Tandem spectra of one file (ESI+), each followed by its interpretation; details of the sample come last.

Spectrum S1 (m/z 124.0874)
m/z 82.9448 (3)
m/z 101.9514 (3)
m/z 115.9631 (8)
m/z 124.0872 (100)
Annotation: Tentative composition C6H10N3+. This scan alone may not settle the call. RT 10.2 min.

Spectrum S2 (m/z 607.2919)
m/z 434.2470 (4)
m/z 447.2208 (7) C29H27N4O+
m/z 448.2262 (4)
m/z 461.2346 (5) C30H29N4O+
m/z 519.2380 (4) C32H31N4O3+
m/z 533.2573 (11) C33H33N4O3+
m/z 534.2589 (6) C35H36NO4+
m/z 535.2775 (11)
m/z 536.2690 (4)
m/z 607.2925 (100) precursor
Annotation: Likely formula C36H38N4O5 ([M+H]+, ion C36H39N4O5+). Likely class: Tetrapyrroles and derivatives. RT 10.2 min.

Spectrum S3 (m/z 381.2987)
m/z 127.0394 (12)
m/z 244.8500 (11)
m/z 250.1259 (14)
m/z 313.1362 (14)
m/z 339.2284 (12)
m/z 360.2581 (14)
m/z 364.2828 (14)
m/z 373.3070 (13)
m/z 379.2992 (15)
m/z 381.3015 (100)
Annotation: Tentative composition C23H41O4+. This scan alone may not settle the call. RT 10.2 min.

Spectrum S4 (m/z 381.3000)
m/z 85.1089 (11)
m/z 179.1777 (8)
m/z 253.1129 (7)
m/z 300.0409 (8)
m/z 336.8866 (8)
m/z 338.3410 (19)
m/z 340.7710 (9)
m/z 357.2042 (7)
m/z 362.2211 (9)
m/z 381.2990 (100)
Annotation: Tentative composition C23H41O4+. This scan alone may not settle the call. RT 10.2 min.

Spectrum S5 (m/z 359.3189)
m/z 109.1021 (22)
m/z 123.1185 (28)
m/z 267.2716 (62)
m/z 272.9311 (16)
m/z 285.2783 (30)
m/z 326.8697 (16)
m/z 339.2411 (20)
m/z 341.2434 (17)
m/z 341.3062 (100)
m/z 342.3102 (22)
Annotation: Composition C21H43O4+; not identified further. This scan alone may not settle the call. Much of the strong signal is not assigned to this ion. RT 10.2 min.

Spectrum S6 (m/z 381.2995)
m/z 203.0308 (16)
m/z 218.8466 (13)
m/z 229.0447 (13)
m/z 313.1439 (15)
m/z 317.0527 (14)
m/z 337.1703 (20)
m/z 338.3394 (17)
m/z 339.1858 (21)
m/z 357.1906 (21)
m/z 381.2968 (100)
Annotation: Tentative composition C23H41O4+. This scan alone may not settle the call. Much of the strong signal is not assigned to this ion. RT 10.3 min.

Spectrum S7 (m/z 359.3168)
m/z 83.0863 (20) C6H11+
m/z 85.1016 (32) C6H13+
m/z 86.1059 (15)
m/z 95.0861 (37) C7H11+
m/z 109.1034 (33)
m/z 267.2704 (91) C18H35O+
m/z 268.2654 (15)
m/z 341.3029 (100) C21H41O3+
m/z 342.3114 (18)
m/z 348.8846 (14)
Annotation: Likely formula C21H42O4 ([M+H]+, ion C21H43O4+). This scan alone may not settle the call. RT 10.3 min.

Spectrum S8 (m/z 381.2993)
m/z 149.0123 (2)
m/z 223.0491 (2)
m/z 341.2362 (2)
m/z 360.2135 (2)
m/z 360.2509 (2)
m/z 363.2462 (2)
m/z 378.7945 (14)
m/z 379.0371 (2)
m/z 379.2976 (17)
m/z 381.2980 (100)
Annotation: Tentative composition C21H42NaO4+. Another ion of the same compound would help confirm this. RT 10.4 min.

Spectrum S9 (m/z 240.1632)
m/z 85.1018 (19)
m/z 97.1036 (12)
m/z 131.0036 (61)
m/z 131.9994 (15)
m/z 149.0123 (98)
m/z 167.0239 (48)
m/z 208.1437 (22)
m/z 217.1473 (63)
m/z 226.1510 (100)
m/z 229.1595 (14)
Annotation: No formula scored well. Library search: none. RT 10.4 min.

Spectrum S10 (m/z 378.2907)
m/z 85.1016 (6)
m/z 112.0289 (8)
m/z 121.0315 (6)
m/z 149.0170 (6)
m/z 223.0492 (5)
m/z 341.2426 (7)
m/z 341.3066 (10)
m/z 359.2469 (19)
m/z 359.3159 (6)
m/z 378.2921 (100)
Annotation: Low-mass fragments fit 85.1016 C6H13+. No formula scored well. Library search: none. RT 10.4 min.

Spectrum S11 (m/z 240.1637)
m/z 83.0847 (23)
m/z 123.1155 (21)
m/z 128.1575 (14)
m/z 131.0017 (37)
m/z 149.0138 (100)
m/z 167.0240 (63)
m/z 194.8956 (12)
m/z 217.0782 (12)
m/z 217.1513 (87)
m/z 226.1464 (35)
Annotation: No formula scored well. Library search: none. RT 10.4 min.

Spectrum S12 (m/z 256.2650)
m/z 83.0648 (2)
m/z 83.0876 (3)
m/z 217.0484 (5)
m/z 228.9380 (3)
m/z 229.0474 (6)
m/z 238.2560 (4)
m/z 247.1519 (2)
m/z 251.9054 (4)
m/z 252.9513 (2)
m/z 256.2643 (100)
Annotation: Tentative composition C16H34NO+. This scan alone may not settle the call. RT 10.5 min.

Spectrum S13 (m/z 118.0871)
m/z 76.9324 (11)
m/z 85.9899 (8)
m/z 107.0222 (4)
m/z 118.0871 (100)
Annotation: Tentative composition C5H12NO2+. This scan alone may not settle the call. RT 10.5 min.

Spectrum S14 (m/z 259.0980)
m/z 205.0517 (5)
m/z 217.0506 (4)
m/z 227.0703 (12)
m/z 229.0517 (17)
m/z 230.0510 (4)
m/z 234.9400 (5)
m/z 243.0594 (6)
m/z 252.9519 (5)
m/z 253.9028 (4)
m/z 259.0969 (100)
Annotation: Composition C15H15O4+; not identified further. This scan alone may not settle the call. RT 10.5 min.

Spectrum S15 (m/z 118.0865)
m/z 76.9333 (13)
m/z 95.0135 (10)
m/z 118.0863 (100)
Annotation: Composition C5H12NO2+; not identified further. This scan alone may not settle the call. RT 10.5 min.

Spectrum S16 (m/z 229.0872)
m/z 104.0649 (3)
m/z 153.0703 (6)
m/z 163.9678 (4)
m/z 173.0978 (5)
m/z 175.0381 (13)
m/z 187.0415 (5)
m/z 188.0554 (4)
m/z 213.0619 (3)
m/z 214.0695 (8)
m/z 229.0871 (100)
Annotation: Tentative composition C14H13O3+. RT 10.6 min.

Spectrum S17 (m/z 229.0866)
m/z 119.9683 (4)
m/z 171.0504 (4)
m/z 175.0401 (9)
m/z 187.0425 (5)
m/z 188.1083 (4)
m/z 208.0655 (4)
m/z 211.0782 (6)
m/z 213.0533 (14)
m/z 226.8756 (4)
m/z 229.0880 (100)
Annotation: Composition C14H13O3+; not identified further. RT 10.7 min.

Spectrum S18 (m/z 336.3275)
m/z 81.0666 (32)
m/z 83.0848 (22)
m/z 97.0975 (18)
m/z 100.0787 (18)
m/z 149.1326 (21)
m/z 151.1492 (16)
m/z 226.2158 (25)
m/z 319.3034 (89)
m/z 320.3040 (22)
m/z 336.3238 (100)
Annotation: Composition C22H42NO+; not identified further. This scan alone may not settle the call. RT 10.7 min.

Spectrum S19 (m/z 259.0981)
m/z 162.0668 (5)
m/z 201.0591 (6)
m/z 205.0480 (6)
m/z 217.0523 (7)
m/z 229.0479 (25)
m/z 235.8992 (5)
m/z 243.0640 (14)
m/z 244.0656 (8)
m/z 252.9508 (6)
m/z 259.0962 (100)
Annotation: Likely formula C15H14O4 ([M+H]+, ion C15H15O4+). RT 10.7 min.

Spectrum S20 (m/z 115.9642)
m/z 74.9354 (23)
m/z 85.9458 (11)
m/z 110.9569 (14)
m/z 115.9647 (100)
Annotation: Likely inorganic or metal-containing ion. This scan alone may not settle the call. RT 10.7 min.

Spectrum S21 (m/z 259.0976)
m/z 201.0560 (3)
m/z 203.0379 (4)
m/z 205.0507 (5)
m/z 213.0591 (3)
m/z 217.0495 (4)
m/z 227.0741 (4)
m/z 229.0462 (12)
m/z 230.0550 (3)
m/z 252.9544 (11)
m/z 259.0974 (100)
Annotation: Tentative composition C15H15O4+. RT 10.7 min.

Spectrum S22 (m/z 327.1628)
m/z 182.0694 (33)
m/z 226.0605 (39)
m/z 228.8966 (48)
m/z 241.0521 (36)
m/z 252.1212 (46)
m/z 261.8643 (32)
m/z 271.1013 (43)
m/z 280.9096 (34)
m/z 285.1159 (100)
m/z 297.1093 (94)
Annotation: Neutral losses: C3H6 to 285.1159, C4H8 to 271.1013. No formula scored well. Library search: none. RT 10.7 min.

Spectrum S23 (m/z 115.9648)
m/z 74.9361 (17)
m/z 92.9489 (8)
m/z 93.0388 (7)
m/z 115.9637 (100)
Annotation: Likely inorganic or metal-containing ion. RT 10.8 min.

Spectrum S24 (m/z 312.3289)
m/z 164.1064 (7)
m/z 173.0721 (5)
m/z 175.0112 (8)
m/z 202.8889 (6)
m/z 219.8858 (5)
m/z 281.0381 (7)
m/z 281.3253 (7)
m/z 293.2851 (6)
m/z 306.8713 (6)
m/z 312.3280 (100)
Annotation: Tentative composition C20H42NO+. This scan alone may not settle the call. RT 10.8 min.

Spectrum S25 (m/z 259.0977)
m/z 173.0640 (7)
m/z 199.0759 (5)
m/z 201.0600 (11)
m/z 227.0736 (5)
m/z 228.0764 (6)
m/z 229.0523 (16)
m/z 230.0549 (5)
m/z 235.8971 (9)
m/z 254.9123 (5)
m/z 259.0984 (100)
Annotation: Likely formula C15H14O4 ([M+H]+, ion C15H15O4+). RT 11.0 min.

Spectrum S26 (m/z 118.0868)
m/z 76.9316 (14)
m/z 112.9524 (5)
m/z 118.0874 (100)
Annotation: Tentative composition C5H12NO2+. RT 11.0 min.

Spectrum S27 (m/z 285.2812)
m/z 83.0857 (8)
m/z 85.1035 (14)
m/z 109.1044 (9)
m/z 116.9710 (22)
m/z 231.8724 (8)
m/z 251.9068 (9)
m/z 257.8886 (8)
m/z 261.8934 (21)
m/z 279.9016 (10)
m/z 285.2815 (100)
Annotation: Low-mass fragments fit 83.0857 C6H11+. No formula scored well. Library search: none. RT 11.0 min.

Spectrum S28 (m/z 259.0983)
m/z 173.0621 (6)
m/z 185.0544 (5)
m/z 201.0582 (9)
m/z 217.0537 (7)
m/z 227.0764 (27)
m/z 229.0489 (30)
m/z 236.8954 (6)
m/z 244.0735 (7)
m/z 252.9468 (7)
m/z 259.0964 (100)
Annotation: Tentative composition C15H15O4+. RT 11.1 min.

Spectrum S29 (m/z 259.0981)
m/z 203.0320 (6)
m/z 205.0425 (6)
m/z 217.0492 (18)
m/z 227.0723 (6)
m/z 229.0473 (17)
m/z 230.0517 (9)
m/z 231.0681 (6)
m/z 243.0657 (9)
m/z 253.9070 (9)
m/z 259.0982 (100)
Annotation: Tentative composition C15H15O4+. RT 11.1 min.

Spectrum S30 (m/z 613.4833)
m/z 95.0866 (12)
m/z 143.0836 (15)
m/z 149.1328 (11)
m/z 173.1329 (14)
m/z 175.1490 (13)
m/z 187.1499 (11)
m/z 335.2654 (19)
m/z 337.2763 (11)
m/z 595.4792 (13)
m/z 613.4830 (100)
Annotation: Composition C39H65O5+; not identified further. This scan alone may not settle the call. RT 11.2 min.

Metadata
Organism: Citrus sinensis
Acquired on: maXis 4G
Preparation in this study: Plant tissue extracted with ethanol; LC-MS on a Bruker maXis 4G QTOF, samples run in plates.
Material: Budwood
Health: Survivor
Strain: Hamlin
Hlb disease rating: 1
Genotype: rootstock: Swingle
Study: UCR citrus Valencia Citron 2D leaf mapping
